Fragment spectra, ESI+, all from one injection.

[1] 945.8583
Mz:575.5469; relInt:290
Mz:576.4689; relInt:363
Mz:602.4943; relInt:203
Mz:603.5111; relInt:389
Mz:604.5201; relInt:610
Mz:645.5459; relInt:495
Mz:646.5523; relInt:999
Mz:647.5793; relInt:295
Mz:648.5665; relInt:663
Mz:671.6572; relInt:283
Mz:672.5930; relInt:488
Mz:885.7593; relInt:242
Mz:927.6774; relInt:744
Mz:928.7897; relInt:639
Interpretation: Best ion formula, uncertain: C59H113N2O6+. This ion alone may not settle the call. RT 28.6 min.

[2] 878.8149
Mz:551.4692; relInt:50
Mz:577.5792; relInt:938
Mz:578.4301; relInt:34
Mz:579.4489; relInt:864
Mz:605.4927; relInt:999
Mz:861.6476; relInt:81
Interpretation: Best ion formula, uncertain: C55H108NO6+. Much of the strong signal is not assigned to this ion. RT 28.5 min.

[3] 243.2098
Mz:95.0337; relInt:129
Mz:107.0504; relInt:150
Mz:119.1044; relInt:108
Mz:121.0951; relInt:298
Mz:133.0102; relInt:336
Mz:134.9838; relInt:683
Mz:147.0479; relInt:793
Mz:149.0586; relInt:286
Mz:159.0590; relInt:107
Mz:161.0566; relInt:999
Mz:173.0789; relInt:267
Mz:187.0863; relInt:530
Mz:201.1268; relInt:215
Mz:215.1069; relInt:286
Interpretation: Composition C18H27+; not identified further. A better scan would help confirm this. Much of the strong signal is not assigned to this ion. RT 28.3 min.

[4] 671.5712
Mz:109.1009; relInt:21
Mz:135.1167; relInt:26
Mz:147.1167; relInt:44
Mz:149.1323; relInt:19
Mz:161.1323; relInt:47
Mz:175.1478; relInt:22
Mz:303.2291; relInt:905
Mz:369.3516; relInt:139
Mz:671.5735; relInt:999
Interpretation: Tentatively the lipid CE 18:2 (C45H76O2, [M+Na]+). RT 28.4 min.
Peaks:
147.1167 C11H15+
161.1323 C12H17+
303.2291 C18H32NaO2+
369.3516 C27H45+
671.5735 precursor

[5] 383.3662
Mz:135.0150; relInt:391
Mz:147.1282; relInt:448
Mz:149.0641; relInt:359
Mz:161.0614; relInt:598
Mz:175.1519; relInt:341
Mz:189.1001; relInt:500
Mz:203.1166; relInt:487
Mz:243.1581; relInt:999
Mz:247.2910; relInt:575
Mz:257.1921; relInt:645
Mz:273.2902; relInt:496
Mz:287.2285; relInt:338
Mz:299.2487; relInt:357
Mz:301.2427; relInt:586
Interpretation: Composition C28H47+; not identified further. A better scan would help confirm this. Much of the strong signal is not assigned to this ion. RT 28.6 min.

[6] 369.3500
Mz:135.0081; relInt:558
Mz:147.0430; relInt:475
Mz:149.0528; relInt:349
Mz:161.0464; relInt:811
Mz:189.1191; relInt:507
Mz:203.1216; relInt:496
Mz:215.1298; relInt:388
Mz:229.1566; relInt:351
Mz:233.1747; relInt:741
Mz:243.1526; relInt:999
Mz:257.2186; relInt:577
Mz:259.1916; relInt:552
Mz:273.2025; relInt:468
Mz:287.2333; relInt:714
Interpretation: Composition C27H45+; not identified further. A better scan would help confirm this. Much of the strong signal is not assigned to this ion. RT 28.3 min.

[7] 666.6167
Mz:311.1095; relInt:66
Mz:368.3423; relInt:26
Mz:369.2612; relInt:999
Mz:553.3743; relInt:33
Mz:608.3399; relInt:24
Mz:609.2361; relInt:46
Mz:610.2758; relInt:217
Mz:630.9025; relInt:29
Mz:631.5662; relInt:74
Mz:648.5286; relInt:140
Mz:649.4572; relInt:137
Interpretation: Best ion formula, uncertain: C45H80NO2+. A better scan would help confirm this. Much of the strong signal is not assigned to this ion. RT 28.8 min.

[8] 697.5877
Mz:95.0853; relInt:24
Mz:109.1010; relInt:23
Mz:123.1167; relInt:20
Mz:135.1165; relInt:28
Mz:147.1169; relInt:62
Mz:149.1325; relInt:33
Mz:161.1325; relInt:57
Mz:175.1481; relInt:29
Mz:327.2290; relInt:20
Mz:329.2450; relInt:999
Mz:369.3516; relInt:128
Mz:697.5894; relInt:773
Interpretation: C47H78NaO2+; most likely C47H78O2 as [M+Na]+. No structure assigned. RT 28.5 min.
Peaks:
147.1169 C11H15+
161.1325 C12H17+
329.2450 C20H34NaO2+
369.3516 C27H45+
697.5894 precursor

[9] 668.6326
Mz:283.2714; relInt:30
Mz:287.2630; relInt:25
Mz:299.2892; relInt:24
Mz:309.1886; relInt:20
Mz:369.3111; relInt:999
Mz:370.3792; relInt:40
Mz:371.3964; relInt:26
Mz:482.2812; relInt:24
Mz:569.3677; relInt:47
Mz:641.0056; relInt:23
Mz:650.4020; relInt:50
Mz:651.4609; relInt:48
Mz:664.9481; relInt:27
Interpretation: Composition C45H82NO2+; not identified further. A better scan would help confirm this. Much of the strong signal is not assigned to this ion. RT 28.9 min.

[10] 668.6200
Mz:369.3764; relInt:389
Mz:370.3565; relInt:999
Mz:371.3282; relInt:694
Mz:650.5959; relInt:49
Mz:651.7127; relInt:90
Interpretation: Best ion formula, uncertain: C41H82NO5+. A better scan would help confirm this. Much of the strong signal is not assigned to this ion. RT 28.3 min.

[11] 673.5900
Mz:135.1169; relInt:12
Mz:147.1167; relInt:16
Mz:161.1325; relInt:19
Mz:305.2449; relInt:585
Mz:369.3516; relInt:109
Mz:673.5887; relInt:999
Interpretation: C45H78NaO2+; most likely C45H78O2 as [M+Na]+. No structure assigned. Likely class: Steroids and steroid derivatives. RT 28.9 min.
Peaks:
305.2449 C18H34NaO2+
369.3516 C27H45+
673.5887 precursor

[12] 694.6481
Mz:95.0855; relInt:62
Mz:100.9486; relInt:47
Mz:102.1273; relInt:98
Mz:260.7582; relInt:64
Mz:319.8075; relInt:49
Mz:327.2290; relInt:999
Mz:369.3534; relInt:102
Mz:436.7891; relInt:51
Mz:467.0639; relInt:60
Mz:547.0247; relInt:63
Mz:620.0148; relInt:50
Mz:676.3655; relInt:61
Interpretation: Best ion formula, uncertain: C47H84NO2+. A better scan would help confirm this. RT 28.8 min.

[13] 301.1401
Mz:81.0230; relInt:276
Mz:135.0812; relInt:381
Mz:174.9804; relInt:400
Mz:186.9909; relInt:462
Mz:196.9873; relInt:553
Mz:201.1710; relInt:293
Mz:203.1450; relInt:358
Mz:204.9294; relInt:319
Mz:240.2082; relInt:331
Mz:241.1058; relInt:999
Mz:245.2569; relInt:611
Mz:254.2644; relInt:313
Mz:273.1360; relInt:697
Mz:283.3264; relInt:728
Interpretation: Best ion formula, uncertain: C16H22NaO4+. RT 28.6 min.

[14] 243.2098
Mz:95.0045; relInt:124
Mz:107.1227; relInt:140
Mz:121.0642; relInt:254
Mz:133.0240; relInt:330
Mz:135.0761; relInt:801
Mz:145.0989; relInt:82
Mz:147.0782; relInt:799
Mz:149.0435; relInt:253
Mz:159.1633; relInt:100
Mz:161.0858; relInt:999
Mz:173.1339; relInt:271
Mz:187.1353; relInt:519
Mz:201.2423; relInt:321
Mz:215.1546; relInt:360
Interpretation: Composition C18H27+; not identified further. A better scan would help confirm this. Much of the strong signal is not assigned to this ion. RT 29.0 min.

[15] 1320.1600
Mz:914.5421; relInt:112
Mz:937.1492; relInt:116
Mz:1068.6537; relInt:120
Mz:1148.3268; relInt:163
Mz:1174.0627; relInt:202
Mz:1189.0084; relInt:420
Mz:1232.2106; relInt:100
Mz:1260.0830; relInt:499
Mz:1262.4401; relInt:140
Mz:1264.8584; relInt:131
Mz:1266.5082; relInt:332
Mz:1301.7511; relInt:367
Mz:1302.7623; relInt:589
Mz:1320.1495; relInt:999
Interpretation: Composition C90H152NaO4+; not identified further. This ion alone may not settle the call. Much of the strong signal is not assigned to this ion. RT 28.4 min.

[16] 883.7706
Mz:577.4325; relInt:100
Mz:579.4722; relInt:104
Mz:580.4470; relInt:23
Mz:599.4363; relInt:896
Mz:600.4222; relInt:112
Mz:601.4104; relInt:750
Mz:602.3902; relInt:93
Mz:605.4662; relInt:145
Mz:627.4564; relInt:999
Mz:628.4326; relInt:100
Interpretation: Composition C55H104NaO6+; not identified further. A better scan would help confirm this. Much of the strong signal is not assigned to this ion. RT 28.6 min.

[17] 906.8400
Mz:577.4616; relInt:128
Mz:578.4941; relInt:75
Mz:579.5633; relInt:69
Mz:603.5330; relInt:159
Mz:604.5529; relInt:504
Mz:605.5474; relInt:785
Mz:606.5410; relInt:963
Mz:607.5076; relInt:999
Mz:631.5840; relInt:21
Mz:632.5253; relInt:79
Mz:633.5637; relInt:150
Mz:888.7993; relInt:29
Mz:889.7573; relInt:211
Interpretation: Composition C57H110NO6+; not identified further. What was isolated is the M+2 isotope of that ion. RT 28.5 min.

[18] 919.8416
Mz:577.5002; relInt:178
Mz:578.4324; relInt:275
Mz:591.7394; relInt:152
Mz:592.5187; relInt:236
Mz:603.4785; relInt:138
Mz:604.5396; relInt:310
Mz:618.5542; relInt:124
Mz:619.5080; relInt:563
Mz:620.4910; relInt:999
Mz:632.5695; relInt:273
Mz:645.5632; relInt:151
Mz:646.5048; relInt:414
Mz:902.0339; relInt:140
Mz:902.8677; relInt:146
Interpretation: Best ion formula, uncertain: C57H111N2O6+. This ion alone may not settle the call. Much of the strong signal is not assigned to this ion. RT 28.6 min.

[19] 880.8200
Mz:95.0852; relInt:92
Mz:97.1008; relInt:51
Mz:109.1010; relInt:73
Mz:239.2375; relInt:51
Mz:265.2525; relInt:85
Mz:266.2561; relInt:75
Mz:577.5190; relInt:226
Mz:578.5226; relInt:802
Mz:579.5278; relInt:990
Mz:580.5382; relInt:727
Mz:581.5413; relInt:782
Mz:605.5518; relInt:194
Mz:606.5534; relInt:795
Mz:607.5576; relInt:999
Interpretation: Composition C55H108NO6+; not identified further. What was isolated is the M+2 isotope of that ion. RT 28.5 min.

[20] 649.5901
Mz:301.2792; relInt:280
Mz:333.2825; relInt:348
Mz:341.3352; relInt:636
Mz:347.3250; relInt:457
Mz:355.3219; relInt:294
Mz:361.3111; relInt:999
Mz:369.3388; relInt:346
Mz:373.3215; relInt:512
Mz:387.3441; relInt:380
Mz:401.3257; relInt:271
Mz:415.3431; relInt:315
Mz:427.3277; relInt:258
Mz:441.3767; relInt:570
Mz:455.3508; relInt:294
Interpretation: Best ion formula, uncertain: C45H77O2+. A better scan would help confirm this. Much of the strong signal is not assigned to this ion. RT 28.3 min.

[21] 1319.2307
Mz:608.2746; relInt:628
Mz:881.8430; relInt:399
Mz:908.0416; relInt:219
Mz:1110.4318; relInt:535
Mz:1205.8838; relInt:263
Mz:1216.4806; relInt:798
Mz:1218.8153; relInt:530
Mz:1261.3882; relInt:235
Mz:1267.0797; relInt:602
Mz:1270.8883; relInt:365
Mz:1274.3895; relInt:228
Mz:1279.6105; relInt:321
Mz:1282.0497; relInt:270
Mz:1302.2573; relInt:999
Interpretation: Best ion formula, uncertain: C90H160NO4+. This ion alone may not settle the call. Much of the strong signal is not assigned to this ion. RT 28.9 min.

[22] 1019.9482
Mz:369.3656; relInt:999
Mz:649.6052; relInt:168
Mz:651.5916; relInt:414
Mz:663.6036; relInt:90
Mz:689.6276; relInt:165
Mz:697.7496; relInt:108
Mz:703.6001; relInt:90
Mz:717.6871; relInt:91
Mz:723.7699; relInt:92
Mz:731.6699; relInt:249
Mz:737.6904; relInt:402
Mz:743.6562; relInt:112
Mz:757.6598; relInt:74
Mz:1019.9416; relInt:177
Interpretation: Best ion formula, uncertain: C72H123O2+. A better scan would help confirm this. RT 29.0 min.

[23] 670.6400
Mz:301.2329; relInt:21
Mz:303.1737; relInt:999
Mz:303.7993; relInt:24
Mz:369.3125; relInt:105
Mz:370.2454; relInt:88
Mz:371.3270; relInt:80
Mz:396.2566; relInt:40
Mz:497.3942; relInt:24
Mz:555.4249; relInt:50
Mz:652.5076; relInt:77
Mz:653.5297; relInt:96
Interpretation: Best ion formula, uncertain: C45H82NO2+. What was isolated is the M+2 isotope of that ion. RT 29.0 min.

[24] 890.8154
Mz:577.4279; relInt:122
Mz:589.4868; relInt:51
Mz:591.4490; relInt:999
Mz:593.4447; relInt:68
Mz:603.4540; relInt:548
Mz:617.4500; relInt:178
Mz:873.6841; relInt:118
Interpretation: Composition C56H108NO6+; not identified further. A better scan would help confirm this. Much of the strong signal is not assigned to this ion. RT 28.2 min.

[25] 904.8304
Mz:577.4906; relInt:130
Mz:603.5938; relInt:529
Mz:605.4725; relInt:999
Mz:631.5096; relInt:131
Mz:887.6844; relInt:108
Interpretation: Best ion formula, uncertain: C57H110NO6+. Much of the strong signal is not assigned to this ion. RT 28.5 min.

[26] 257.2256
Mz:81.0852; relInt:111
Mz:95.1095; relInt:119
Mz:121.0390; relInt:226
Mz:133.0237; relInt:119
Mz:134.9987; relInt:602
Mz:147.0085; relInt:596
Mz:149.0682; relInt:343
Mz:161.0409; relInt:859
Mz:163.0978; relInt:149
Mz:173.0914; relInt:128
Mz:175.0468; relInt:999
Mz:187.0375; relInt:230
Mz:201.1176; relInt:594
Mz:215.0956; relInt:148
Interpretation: Composition C19H29+; not identified further. A better scan would help confirm this. Much of the strong signal is not assigned to this ion. RT 28.3 min.

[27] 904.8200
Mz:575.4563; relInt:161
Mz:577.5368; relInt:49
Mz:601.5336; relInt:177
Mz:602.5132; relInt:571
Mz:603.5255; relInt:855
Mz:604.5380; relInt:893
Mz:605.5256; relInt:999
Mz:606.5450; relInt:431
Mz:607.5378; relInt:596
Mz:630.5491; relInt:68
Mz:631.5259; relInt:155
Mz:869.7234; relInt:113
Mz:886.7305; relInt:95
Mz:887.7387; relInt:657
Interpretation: Best ion formula, uncertain: C57H108NO6+. What was isolated is the M+2 isotope of that ion. RT 28.2 min.

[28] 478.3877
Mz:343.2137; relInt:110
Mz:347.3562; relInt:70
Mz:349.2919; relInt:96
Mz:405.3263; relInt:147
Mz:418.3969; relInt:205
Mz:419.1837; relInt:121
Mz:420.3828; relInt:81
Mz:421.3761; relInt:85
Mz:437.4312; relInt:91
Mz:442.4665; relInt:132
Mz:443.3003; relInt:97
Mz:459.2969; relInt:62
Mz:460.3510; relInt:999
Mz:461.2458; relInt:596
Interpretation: Best ion formula, uncertain: C29H52NO4+. RT 28.8 min.

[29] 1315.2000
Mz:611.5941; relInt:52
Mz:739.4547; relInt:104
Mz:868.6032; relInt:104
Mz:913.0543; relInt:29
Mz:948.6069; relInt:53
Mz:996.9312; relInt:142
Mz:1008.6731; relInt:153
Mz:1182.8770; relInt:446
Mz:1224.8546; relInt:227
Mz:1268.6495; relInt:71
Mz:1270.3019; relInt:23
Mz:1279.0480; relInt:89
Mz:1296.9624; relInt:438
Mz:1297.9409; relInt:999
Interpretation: Best ion formula, uncertain: C90H156NO4+. This ion alone may not settle the call. Much of the strong signal is not assigned to this ion. RT 28.3 min.

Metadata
Organism: Homo sapiens
Instrument: LTQ Velos ETD
Study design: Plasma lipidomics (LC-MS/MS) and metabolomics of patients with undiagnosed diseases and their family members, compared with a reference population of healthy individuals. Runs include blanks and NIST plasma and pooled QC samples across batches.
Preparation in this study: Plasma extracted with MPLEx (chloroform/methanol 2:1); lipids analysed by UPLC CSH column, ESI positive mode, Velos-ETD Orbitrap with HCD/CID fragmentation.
Material: blood plasma
Method: LC-MS/MS lipidomics, positive mode
Clinical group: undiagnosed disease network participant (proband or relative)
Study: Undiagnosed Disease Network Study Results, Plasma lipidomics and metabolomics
